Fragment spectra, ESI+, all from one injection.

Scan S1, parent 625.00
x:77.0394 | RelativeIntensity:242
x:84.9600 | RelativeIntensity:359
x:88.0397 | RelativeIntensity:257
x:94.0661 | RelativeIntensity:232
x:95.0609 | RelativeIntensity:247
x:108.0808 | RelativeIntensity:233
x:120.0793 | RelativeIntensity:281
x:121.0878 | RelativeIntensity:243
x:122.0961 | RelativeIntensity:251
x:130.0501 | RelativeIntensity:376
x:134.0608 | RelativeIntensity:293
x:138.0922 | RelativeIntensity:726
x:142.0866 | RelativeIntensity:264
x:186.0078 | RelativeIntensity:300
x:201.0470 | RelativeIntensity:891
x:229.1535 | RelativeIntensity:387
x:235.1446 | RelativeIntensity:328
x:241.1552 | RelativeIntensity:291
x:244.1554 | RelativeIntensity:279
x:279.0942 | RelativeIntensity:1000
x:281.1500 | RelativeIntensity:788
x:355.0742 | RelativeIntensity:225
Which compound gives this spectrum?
Likely inorganic or metal-containing ion. This scan alone may not settle the call. RT 0.9 min.

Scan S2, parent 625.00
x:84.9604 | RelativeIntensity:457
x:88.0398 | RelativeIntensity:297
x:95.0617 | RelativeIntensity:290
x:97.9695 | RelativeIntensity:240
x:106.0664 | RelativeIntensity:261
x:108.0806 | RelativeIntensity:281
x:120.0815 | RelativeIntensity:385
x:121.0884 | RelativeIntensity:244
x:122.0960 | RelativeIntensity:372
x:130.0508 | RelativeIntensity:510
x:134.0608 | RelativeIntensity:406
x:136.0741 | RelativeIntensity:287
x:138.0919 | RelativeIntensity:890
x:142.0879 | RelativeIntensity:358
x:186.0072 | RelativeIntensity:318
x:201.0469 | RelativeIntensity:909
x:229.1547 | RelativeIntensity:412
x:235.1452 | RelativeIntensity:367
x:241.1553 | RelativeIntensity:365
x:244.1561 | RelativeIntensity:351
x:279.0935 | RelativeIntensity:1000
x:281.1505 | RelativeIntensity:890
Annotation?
Likely inorganic or metal-containing ion. This scan alone may not settle the call. RT 0.9 min.

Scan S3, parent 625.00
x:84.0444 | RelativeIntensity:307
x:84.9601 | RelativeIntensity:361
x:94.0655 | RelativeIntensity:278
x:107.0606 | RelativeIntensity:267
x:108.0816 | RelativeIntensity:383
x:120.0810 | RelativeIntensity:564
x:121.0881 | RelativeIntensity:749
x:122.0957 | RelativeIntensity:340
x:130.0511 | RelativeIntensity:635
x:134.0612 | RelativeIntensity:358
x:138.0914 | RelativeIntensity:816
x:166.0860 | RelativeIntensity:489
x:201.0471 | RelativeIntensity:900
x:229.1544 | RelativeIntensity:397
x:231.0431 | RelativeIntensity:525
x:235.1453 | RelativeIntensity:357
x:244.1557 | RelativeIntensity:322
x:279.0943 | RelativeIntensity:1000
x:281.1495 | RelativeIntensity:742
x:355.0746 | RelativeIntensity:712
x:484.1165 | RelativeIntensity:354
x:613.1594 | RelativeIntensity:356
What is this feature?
Likely inorganic or metal-containing ion. This scan alone may not settle the call. RT 0.9 min.

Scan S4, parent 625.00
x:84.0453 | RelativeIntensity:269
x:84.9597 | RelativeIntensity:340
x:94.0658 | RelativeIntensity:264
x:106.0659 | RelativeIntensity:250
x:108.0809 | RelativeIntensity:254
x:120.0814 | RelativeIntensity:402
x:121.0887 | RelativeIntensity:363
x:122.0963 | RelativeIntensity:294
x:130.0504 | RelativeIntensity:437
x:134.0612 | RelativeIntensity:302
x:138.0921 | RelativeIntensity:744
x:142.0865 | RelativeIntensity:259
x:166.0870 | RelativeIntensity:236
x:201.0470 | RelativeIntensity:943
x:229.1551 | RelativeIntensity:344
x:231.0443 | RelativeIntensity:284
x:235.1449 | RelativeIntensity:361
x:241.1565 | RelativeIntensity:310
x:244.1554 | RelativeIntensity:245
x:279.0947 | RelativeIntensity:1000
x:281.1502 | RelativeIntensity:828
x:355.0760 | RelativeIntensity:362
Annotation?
Likely inorganic or metal-containing ion. This scan alone may not settle the call. RT 0.9 min.

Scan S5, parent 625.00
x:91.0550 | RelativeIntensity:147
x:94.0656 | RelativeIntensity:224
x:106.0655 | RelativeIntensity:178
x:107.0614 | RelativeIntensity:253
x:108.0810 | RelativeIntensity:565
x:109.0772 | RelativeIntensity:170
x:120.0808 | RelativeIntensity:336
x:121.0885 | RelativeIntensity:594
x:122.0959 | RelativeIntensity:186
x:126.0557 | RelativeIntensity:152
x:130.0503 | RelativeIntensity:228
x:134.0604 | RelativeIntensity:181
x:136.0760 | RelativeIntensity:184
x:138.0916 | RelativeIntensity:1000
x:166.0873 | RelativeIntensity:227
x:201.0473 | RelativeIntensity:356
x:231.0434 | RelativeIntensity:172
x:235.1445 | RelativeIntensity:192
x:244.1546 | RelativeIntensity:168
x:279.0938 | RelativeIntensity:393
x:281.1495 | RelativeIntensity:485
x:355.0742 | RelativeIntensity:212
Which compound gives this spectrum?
Likely inorganic or metal-containing ion. This scan alone may not settle the call. RT 0.8 min.

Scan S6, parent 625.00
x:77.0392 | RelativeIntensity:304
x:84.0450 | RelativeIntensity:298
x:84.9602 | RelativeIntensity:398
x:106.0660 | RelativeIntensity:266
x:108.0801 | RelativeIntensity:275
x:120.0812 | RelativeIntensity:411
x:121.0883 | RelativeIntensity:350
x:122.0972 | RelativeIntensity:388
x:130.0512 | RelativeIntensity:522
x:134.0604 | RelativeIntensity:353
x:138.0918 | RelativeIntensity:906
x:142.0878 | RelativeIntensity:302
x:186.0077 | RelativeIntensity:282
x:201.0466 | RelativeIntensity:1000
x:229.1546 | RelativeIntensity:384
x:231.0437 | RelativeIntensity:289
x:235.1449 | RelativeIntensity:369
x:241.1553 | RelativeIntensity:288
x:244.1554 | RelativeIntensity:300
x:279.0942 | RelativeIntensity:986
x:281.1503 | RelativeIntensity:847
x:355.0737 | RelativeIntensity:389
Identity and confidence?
Likely inorganic or metal-containing ion. This scan alone may not settle the call. RT 0.9 min.

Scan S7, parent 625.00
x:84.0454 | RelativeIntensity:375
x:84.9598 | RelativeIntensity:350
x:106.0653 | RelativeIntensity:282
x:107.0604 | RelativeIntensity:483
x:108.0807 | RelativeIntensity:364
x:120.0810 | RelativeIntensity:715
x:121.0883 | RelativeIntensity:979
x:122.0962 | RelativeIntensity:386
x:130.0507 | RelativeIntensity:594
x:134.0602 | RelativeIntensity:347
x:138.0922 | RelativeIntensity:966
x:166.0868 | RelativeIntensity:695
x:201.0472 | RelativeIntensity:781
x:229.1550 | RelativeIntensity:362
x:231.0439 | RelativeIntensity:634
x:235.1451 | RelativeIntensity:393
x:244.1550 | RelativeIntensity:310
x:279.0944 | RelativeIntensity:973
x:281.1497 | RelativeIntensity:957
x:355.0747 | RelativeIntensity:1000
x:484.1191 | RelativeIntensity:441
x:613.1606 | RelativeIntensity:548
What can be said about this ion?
Likely inorganic or metal-containing ion. This scan alone may not settle the call. RT 0.9 min.

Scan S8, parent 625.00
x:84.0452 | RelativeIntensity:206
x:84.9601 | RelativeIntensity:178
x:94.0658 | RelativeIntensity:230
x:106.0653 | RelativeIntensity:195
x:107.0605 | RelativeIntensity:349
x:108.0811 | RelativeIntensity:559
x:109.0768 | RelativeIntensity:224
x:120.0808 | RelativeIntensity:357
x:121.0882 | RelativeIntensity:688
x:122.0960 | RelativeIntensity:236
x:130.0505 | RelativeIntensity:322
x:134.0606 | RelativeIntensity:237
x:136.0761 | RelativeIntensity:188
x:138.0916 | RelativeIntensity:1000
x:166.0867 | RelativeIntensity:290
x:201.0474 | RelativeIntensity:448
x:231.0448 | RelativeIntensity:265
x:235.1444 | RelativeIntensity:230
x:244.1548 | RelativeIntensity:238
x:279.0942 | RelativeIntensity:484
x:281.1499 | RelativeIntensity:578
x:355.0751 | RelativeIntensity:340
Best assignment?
Likely inorganic or metal-containing ion. This scan alone may not settle the call. RT 0.8 min.

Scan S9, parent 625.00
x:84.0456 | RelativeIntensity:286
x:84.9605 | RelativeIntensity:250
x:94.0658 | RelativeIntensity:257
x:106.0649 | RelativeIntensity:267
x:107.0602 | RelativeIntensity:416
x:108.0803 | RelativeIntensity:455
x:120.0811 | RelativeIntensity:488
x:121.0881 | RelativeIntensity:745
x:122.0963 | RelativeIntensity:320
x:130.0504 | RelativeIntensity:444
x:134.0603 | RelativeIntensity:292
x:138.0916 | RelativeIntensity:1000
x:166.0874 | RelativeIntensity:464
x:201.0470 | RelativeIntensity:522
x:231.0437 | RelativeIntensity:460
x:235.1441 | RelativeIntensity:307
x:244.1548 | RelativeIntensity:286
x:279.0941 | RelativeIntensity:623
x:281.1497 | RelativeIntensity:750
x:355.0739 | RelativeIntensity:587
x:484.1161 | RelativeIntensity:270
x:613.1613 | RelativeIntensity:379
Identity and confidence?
Likely inorganic or metal-containing ion. This scan alone may not settle the call. RT 0.8 min.

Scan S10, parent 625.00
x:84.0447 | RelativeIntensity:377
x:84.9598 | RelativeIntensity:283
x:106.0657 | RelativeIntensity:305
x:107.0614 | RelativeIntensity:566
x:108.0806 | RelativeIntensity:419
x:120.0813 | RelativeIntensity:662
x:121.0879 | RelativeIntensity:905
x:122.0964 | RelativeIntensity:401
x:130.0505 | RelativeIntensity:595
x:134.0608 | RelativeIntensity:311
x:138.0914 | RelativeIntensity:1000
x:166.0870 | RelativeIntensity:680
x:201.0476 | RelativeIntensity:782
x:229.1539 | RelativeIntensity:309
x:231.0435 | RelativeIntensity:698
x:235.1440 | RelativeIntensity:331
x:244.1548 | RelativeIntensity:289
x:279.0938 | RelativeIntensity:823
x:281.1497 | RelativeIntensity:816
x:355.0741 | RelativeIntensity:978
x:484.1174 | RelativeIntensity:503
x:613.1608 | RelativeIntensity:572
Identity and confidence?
Likely inorganic or metal-containing ion. This scan alone may not settle the call. RT 0.8 min.

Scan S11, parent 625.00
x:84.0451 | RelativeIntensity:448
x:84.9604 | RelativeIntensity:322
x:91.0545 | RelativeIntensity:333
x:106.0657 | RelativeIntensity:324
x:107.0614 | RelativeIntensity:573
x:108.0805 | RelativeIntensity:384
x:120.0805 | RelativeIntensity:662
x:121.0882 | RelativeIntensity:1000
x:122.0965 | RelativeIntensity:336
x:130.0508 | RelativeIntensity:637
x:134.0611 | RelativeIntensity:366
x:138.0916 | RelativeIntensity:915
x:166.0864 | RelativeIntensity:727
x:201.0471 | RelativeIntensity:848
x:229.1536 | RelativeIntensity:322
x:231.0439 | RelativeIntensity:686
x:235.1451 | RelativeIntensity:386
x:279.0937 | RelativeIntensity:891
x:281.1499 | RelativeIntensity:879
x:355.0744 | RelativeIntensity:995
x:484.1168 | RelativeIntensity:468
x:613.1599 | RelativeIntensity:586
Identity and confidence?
Likely inorganic or metal-containing ion. This scan alone may not settle the call. RT 0.8 min.

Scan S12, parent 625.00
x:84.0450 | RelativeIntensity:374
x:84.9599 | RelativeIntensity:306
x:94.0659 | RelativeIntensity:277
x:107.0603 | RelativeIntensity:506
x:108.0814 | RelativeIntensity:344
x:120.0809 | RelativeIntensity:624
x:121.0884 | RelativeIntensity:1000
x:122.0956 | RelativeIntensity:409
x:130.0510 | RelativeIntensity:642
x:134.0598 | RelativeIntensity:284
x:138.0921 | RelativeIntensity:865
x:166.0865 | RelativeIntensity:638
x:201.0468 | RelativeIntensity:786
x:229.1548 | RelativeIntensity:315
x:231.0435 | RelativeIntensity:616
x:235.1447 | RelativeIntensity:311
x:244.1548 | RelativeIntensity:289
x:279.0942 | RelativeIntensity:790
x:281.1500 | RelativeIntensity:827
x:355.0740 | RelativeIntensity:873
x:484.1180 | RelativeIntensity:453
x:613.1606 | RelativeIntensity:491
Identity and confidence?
Likely inorganic or metal-containing ion. This scan alone may not settle the call. RT 0.9 min.

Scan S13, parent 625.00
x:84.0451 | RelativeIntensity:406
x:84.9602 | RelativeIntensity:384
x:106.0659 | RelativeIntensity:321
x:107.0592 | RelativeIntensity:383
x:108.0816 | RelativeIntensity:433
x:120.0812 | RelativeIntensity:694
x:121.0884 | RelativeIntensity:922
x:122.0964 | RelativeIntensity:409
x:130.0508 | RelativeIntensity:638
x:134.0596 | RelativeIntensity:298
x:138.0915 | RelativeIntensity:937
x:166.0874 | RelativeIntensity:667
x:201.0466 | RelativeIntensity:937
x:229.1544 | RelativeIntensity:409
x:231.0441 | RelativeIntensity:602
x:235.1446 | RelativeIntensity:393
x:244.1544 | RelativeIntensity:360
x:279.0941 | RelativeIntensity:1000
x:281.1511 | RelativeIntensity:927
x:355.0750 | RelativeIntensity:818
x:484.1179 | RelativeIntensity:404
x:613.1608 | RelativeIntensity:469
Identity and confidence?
Likely inorganic or metal-containing ion. This scan alone may not settle the call. RT 0.9 min.

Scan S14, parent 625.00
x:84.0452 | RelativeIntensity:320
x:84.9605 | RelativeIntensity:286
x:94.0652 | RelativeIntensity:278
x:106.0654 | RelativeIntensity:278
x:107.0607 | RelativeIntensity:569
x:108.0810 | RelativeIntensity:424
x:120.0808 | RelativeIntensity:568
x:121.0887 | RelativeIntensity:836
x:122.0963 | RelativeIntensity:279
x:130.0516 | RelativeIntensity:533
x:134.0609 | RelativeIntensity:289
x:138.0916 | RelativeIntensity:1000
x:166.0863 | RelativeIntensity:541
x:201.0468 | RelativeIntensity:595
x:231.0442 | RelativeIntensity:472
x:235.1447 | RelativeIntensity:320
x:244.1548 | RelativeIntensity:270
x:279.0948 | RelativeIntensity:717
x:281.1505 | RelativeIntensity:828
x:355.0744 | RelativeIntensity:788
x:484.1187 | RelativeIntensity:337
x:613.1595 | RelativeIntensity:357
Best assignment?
Likely inorganic or metal-containing ion. This scan alone may not settle the call. RT 0.8 min.

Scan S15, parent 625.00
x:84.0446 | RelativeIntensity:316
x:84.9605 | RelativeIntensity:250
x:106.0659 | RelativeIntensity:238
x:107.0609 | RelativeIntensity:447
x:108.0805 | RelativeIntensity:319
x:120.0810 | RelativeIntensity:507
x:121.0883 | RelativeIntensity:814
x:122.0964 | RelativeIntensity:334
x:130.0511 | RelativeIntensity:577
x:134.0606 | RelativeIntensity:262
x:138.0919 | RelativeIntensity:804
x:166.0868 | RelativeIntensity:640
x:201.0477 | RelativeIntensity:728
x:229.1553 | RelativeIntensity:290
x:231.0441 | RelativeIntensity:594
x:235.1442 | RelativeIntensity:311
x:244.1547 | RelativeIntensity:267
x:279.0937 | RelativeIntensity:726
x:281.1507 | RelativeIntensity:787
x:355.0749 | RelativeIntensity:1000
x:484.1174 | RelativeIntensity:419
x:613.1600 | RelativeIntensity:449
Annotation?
Likely inorganic or metal-containing ion. This scan alone may not settle the call. RT 0.8 min.

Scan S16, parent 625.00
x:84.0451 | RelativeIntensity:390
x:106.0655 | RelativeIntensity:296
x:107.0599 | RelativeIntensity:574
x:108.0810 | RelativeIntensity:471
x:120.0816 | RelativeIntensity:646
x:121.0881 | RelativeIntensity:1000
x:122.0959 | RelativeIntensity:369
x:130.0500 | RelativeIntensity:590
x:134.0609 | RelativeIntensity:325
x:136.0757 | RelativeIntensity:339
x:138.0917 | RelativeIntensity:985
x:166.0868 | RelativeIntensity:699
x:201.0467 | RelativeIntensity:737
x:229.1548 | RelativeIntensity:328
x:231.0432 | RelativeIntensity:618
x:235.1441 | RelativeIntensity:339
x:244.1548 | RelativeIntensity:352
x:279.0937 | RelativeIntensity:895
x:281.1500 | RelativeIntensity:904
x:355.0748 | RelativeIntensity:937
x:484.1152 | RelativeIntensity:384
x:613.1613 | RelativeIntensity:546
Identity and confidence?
Likely inorganic or metal-containing ion. This scan alone may not settle the call. RT 0.8 min.

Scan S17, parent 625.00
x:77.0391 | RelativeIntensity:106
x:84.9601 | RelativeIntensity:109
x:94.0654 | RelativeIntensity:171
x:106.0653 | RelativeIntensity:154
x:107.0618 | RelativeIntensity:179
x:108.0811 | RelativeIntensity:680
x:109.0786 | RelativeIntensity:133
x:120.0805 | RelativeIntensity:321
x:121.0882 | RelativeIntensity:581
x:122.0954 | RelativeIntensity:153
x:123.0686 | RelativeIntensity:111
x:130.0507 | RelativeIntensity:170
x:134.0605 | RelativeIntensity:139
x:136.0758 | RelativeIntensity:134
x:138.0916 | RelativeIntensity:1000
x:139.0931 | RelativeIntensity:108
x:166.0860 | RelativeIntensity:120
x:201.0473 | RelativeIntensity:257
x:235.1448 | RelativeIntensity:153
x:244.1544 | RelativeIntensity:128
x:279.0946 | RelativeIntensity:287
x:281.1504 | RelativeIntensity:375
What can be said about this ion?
Likely inorganic or metal-containing ion. This scan alone may not settle the call. RT 0.8 min.

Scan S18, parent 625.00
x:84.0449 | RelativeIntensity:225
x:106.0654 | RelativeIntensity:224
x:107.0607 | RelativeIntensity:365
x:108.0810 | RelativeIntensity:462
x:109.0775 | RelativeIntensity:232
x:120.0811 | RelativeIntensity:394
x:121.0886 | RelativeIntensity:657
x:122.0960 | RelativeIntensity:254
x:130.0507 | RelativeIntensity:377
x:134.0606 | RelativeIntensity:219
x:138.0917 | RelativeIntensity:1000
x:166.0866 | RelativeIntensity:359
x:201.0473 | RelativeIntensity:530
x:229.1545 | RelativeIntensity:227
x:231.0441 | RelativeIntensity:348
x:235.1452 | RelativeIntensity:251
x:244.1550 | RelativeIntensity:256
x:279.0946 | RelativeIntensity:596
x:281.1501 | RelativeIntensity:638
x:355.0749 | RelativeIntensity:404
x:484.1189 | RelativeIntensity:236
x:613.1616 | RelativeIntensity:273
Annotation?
Likely inorganic or metal-containing ion. This scan alone may not settle the call. RT 0.8 min.

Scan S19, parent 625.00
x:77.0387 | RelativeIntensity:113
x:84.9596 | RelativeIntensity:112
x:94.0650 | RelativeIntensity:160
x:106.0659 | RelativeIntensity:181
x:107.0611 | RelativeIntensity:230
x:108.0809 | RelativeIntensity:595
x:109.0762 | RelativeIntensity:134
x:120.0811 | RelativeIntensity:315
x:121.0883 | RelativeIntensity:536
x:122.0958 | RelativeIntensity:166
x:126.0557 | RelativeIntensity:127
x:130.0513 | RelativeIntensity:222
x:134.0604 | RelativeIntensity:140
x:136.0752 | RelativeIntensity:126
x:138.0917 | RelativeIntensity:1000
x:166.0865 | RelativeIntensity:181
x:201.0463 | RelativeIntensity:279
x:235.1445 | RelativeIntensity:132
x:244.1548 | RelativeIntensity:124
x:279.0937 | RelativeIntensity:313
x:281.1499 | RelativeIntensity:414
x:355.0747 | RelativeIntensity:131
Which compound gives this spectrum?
Likely inorganic or metal-containing ion. This scan alone may not settle the call. RT 0.8 min.

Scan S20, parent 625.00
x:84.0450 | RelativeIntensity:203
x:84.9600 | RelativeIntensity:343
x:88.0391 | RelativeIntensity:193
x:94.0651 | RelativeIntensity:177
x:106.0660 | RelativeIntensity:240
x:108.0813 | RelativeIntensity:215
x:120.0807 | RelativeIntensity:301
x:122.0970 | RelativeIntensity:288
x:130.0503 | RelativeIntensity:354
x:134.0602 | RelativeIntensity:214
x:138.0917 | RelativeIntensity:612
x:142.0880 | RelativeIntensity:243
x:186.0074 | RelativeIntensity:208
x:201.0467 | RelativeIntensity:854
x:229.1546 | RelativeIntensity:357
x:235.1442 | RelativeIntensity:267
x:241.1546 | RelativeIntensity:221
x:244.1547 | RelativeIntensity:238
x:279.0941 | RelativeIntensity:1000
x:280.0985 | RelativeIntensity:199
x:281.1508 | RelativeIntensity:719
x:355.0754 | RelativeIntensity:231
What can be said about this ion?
Likely inorganic or metal-containing ion. This scan alone may not settle the call. RT 0.9 min.

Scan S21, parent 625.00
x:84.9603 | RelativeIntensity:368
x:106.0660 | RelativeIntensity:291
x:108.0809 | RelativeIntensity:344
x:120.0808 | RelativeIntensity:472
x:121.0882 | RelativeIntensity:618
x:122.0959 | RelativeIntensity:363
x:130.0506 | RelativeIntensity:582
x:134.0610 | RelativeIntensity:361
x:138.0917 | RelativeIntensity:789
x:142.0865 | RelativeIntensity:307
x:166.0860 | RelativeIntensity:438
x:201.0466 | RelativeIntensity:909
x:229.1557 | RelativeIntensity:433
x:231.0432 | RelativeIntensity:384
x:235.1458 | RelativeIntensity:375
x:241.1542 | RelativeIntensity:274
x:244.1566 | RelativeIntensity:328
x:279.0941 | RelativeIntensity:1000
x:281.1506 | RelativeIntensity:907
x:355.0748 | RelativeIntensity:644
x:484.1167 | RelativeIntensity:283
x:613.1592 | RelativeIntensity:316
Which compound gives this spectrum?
Likely inorganic or metal-containing ion. This scan alone may not settle the call. RT 0.9 min.

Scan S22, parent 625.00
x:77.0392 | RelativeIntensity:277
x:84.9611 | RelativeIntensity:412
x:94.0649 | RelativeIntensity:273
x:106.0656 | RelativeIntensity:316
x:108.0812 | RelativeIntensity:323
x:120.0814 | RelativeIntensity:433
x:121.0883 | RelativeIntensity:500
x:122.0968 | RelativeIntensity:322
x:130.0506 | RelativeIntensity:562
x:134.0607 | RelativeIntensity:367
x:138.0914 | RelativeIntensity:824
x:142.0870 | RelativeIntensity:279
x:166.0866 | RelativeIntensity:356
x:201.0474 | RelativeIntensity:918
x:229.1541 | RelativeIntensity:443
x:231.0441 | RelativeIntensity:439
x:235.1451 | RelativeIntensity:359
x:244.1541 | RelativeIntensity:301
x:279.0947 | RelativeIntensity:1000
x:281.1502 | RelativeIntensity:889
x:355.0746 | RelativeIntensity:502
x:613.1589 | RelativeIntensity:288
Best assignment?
Likely inorganic or metal-containing ion. This scan alone may not settle the call. RT 0.9 min.

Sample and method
Source given for the study: cover crops
Setting: hydroponic
Method: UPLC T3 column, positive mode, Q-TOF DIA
Material: root exudate
Title: CoverCrop RootExudates LCMS/MS DIA
Tags: cover crops, root exudates
